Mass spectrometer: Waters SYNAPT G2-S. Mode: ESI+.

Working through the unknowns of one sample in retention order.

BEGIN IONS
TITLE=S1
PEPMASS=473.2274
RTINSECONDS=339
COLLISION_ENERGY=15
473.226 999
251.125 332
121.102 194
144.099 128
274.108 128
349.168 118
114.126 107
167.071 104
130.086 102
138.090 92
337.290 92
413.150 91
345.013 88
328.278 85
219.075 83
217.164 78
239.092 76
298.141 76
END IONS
Fragments with one fitting formula: 121.102 C9H13+.

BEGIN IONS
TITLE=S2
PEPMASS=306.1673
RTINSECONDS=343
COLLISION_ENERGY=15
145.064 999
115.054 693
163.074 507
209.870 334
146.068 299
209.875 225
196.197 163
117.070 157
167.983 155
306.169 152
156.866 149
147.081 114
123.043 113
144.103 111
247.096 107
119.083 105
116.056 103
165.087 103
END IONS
Tentative composition C17H24NO4+. A better scan would help confirm this. Confidence 0.81.
Fragment ions: 115.054 C9H7+; 117.070 C9H9+; 123.043 C7H7O2+; 144.103 C7H14NO2+; 145.064 C10H9O+; 147.081 C10H11O+; 163.074 C10H11O2+; 247.096 C14H15O4+; 306.169 C17H24NO4+ (precursor)

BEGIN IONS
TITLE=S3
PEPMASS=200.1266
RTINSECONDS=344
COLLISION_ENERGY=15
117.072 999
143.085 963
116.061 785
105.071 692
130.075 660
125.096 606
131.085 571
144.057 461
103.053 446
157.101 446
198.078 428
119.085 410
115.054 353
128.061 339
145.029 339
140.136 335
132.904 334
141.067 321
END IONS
Tentative composition C10H18NO3+. A better scan would help confirm this. Much of the strong signal is not assigned to this ion.

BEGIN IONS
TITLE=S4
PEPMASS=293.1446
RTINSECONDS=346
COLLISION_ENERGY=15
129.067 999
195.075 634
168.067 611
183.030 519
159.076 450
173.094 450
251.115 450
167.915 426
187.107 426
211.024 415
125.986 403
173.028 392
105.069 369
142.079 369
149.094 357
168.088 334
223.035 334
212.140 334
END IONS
Tentative composition C13H22N2NaO4+. A better scan would help confirm this. Confidence 0.89.
Fragment ions: 149.094 C8H14NaO+; 159.076 C6H11N2O3+; 168.067 C8H10NO3+; 173.094 C10H14NaO+; 195.075 C7H12N2NaO3+

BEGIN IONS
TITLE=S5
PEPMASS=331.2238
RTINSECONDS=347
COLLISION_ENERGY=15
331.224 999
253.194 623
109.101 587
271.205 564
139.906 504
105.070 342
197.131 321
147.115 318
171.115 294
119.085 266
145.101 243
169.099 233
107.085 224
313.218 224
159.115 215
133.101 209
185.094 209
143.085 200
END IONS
Tentative composition C21H31O3+. Confidence 0.86.
Fragment ions: 105.070 C8H9+; 107.085 C8H11+; 109.101 C8H13+; 119.085 C9H11+; 133.101 C10H13+; 143.085 C11H11+; 145.101 C11H13+; 197.131 C15H17+; 253.194 C19H25+; 271.205 C19H27O+; 313.218 C21H29O2+; 331.224 C21H31O3+ (precursor)

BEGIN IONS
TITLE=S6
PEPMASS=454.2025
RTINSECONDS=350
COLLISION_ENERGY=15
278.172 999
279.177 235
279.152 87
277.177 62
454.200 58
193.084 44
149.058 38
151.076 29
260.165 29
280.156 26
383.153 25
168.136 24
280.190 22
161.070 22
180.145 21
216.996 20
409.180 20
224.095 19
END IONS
Ion formula C22H32NO9+; adduct and structure open. A better scan would help confirm this. Confidence 0.92.

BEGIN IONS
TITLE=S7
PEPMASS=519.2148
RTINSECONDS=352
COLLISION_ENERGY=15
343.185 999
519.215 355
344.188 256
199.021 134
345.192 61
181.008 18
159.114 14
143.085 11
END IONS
Formula candidates: C26H35N2O7S+, score 0.08. Losses from the precursor: C6H8O6 to 343.185.

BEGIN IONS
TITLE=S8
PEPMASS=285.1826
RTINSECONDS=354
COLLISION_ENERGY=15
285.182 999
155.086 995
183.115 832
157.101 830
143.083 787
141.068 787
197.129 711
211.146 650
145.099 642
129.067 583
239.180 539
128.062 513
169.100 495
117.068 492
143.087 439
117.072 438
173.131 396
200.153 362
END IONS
Not annotated.

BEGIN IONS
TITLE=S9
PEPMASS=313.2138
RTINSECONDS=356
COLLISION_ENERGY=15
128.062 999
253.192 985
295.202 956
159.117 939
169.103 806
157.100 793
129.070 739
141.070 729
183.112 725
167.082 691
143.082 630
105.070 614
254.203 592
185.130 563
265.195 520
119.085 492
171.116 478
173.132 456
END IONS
Tentative composition C21H29O2+. A better scan would help confirm this. Confidence 0.84.
Fragment ions: 105.070 C8H9+; 119.085 C9H11+; 129.070 C10H9+; 141.070 C11H9+; 157.100 C12H13+; 159.117 C12H15+; 169.103 C13H13+; 171.116 C13H15+; 173.132 C13H17+; 265.195 C20H25+
Chance of each structure for C21H28O2 [M+H]+: 19% dydrogesterone, CC(=O)C1CCC2C3C=CC4=CC(=O)CCC4(C)C3CCC12C; 81% not listed

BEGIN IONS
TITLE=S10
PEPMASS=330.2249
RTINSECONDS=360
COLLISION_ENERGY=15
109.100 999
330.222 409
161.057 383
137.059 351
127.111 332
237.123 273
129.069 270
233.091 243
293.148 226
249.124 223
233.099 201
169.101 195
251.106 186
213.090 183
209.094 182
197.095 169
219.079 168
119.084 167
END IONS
Ion formula C17H32NO5+; adduct and structure open. A better scan would help confirm this.

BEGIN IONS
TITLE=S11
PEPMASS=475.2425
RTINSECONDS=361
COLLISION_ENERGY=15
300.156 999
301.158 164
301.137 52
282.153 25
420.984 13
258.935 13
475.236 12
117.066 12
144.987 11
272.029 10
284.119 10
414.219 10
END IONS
Formula candidates: C23H36N2NaO7+, score 0.09.

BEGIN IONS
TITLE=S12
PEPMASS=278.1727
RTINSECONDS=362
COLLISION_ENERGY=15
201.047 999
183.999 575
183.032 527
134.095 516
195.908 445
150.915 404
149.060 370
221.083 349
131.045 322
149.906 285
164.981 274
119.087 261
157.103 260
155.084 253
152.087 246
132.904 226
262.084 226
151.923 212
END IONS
Ion formula C16H24NO3+; adduct and structure open. A better scan would help confirm this. Much of the strong signal is not assigned to this ion.

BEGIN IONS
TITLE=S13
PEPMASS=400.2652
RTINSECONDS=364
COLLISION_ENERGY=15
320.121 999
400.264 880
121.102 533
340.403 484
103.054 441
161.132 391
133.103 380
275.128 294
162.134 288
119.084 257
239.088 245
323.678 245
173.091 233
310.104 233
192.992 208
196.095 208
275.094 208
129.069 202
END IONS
Fragments with one fitting formula: 121.102 C9H13+, 103.054 C8H7+.

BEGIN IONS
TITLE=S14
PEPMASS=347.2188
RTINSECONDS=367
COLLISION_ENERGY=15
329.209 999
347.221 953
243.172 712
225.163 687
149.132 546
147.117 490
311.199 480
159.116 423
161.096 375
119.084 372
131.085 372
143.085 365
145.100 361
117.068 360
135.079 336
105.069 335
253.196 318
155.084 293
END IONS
Ion formula C21H31O4+; adduct and structure open. A better scan would help confirm this. Confidence 0.98.
Fragment ions: 105.069 C8H9+; 119.084 C9H11+; 131.085 C10H11+; 135.079 C9H11O+; 143.085 C11H11+; 145.100 C11H13+; 147.117 C11H15+; 149.132 C11H17+; 159.116 C12H15+; 161.096 C11H13O+; 225.163 C17H21+; 253.196 C19H25+; 311.199 C21H27O2+; 329.209 C21H29O3+; 347.221 C21H31O4+ (precursor)
Chance of each structure: 15% CC12CCCC=C1CCC1C2C(=O)CC2(C)C1CCC2(O)C(=O)CO as [M+H]+; 14% Tetrahydrocortisone, CC12CCC(O)CC1CCC1C2C(=O)CC2(C)C1CCC2(O)C(=O)CO as [M+H-H2O]+; 4% CC1CCC(O)(C(=O)CO)CCC=C2C1CCC1=CC(=O)CCC12C as [M+H]+; 67% not listed

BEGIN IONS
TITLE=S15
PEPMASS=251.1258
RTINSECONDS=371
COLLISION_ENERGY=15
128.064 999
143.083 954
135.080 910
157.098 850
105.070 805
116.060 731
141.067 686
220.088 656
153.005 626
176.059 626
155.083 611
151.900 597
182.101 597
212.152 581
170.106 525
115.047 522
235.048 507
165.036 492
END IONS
Tentative composition C14H19O4+. May be an in-source fragment. Much of the strong signal is not assigned to this ion.

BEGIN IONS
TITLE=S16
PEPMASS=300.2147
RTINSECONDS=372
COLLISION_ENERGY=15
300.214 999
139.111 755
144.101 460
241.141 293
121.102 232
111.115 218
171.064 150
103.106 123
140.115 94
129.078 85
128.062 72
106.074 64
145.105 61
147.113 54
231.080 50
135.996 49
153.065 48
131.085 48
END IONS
Losses from the precursor: C3H9N to 241.141.

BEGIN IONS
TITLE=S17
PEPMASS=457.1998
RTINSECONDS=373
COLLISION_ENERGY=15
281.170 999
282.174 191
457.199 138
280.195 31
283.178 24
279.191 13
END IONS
Reads as metal adduct ion. Confidence 0.64.

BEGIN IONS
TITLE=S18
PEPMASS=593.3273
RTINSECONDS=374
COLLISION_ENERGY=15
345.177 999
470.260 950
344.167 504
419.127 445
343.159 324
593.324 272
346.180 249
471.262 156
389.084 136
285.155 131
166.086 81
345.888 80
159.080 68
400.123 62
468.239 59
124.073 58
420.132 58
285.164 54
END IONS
Ion C33H45N4O6+, likely [M+H]+ of C33H44N4O6; structure open. Class: Tetrapyrroles and derivatives. A better scan would help confirm this. Confidence 0.81.
Fragment ions: 159.080 C11H11O+; 166.086 C9H12NO2+; 285.155 C12H21N4O4+; 285.164 C22H21+; 343.159 C14H23N4O6+; 344.167 C23H22NO2+; 345.177 C14H25N4O6+; 468.239 C27H34NO6+
Chance of each structure for C33H44N4O6 [M+H]+: 10% CCC1=C(C)C(=O)NC1CC1=NC(=Cc2[nH]c(CC3NC(=O)C(CC)C3C)c(C)c2CCC(=O)O)C(CCC(=O)O)=C1C (in silico); 3% CCC=C(C)C(Cc1[nH]c(C=C2N=C(CC3NC(=O)C(C)=C3CC)C(C)=C2CCC(=O)O)c(CCC(=O)O)c1C)NC=O; 87% not listed

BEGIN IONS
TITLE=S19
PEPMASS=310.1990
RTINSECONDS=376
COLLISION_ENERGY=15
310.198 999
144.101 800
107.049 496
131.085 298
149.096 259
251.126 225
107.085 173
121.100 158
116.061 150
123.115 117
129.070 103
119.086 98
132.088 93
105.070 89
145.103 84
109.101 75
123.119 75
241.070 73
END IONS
Formula candidates: C17H28NO4+, score 0.34. Losses from the precursor: C3H9N to 251.126. Fragments with one fitting formula: 109.101 C8H13+, 105.070 C8H9+.

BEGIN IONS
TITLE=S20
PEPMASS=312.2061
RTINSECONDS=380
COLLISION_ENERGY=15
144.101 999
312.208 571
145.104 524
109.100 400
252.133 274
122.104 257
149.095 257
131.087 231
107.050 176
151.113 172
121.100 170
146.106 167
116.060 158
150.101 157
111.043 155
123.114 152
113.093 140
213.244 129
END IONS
Not annotated.

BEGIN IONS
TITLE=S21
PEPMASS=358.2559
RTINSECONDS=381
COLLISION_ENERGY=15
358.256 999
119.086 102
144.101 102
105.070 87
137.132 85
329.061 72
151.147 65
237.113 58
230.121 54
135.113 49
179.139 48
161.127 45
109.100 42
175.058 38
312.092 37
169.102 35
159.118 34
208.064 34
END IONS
Fragments with one fitting formula: 169.102 C13H13+, 159.118 C12H15+, 119.086 C9H11+, 105.070 C8H9+.

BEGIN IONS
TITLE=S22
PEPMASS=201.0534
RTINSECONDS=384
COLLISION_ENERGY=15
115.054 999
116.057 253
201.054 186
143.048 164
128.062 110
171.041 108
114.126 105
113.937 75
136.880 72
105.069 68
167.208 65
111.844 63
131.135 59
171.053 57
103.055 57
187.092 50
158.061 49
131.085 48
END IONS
Ion formula C12H9O3+; adduct and structure open. Class: Benzodioxoles. A better scan would help confirm this. Confidence 0.98.
Fragment ions: 103.055 C8H7+; 115.054 C9H7+; 143.048 C10H7O+; 201.054 C12H9O3+ (precursor)
Chance of each structure: 30% Piperic Acid, O=C(O)C=CC=Cc1ccc2c(c1)OCO2 as [M+H-H2O]+; 3% 4-(1,3-benzodioxol-5-ylmethylidene)cyclobut-2-en-1-one, O=C1C=CC1=Cc1ccc2c(c1)OCO2 as [M+H]+; 67% not listed

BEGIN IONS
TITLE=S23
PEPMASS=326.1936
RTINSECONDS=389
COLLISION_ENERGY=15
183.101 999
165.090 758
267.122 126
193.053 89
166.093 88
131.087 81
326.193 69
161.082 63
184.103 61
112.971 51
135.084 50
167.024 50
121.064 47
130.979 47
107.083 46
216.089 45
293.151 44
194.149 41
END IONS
Tentative composition C17H28NO5+. A better scan would help confirm this. Confidence 0.81.
Fragment ions: 121.064 C8H9O+; 131.087 C10H11+; 161.082 C7H13O4+; 165.090 C10H13O2+; 183.101 C10H15O3+; 267.122 C14H19O5+; 326.193 C17H28NO5+ (precursor)

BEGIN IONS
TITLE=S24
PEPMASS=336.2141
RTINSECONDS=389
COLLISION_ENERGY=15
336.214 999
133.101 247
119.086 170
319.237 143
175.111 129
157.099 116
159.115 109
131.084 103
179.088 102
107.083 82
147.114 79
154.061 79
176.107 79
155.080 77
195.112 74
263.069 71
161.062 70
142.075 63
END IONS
Tentative composition C19H30NO4+. A better scan would help confirm this.

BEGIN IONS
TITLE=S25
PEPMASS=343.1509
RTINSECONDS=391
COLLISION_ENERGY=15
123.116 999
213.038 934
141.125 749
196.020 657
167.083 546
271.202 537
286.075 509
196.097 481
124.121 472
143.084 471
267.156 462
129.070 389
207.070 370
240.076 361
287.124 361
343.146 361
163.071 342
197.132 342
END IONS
Tentative composition C20H23O5+. A better scan would help confirm this. Much of the strong signal is not assigned to this ion.
